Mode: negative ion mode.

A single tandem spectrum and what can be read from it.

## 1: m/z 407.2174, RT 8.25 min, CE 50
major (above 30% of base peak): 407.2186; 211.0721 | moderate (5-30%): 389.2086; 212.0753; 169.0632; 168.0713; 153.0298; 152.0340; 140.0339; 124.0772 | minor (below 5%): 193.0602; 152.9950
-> Ranked ion formulas (unconfirmed): C21H31N2O6- (45% of fragment height). Top candidate: [M-H]- of C21H32N2O6. Assuming C21H31N2O6-: fragments: 389.2086 C21H29N2O5-, 211.0721 C9H11N2O4-, 153.0298 C6H5N2O3-, 124.0772 C7H10NO-. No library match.
